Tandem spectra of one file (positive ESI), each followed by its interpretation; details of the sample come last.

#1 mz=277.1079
LARGE: 91.0542 [C7H7+ (C8H10O5 lost)], 119.0853 [C9H11+ (C6H6O5 lost)], 159.0812 [C11H11O+ (C4H6O4 lost)], 170.0608, 185.0956 [C13H13O+ (C2H4O4 lost)], 187.1115 [C13H15O+ (C2H2O4 lost)], 203.0704 [C12H11O3+ (C3H6O2 lost)], 213.0915 [C14H13O2+ (CH2O2 + H2O lost)], 231.1019 [C14H15O3+ (CH2O2 lost)], 259.0982
Likely formula C15H16O5 ([M+H]+, ion C15H17O5+). (p = 0.89). Eluted at 189 s.

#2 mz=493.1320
LARGE: 317.1002 [C15H18NaO6+ (C6H8O6 lost)], 318.1049
SMALL: 103.0396 [C4H7O3+], 187.1145, 231.1034, 295.1528, 314.1407, 319.1078, 321.1686 [C18H25O5+ (C3HNaO7 lost)], 437.2359
Likely formula C21H26O12 ([M+Na]+, ion C21H26NaO12+). (p = 0.80). Eluted at 190 s.

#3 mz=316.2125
LARGE: 85.0273, 127.1115 [C8H15O+ (C8H15NO4 lost)], 155.1064 [C9H15O2+ (C7H15NO3 lost)], 316.2097 [precursor]
SMALL: 128.1158, 144.1008 [C7H14NO2+ (C9H16O3 lost)], 149.0586 [C9H9O2+ (C7H21NO3 lost)], 157.0510, 170.0619, 257.1375 [C13H21O5+ (C3H9N lost)]
Likely the lipid CAR 9:1;O (C16H29NO5, [M+H]+). A better scan would help confirm this. (p = 0.79). Eluted at 190 s.

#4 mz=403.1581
LARGE: 149.0953 [C10H13O+], 227.1252 [C10H20NaO4+ (C6H8O6 lost)]
SMALL: 107.0850 [C8H11+], 133.1014 [C10H13+], 135.1158, 167.0723, 199.0211 [C6H8NaO6+], 228.1262, 229.0885, 403.1545 [precursor]
Likely formula C16H28O10 ([M+Na]+, ion C16H28NaO10+). (p = 0.75). Eluted at 196 s.

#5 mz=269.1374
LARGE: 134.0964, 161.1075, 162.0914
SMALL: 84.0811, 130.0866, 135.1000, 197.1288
Fragments with one fitting formula: 161.1075 C10H13N2+, 134.0964 C9H12N+. No confident formula. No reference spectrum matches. Eluted at 199 s.

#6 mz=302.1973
LARGE: 71.0843, 85.0278 [C4H5O2+], 99.0805 [C6H11O+], 105.0694 [C8H9+ (C7H19NO5 lost)], 119.0840, 143.0865, 144.1035, 147.0799 [C10H11O+ (C5H17NO4 lost)], 161.0958 [C11H13O+ (C4H15NO4 lost)], 302.1964 [precursor]
Tentative composition C15H28NO5+. (p = 0.80). Eluted at 201 s.

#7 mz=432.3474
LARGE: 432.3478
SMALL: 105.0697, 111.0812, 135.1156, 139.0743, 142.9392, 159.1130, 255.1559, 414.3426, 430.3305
Tentative composition C27H46NO3+. Eluted at 210 s.

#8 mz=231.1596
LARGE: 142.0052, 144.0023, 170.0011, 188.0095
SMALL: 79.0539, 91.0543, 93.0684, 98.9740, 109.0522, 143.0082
Tentative composition C12H23O4+. The call may need more than this one scan. Some main peaks are unassigned, so the spectrum may be mixed. Eluted at 217 s.

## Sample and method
Source: Homo sapiens
Acquired on: maXis
Study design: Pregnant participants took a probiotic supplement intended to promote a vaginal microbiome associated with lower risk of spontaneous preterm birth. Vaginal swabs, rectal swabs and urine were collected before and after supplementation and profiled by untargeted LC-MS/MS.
Treatment: before probiotic supplement
Clinical group: pregnant
Material: urine
Method: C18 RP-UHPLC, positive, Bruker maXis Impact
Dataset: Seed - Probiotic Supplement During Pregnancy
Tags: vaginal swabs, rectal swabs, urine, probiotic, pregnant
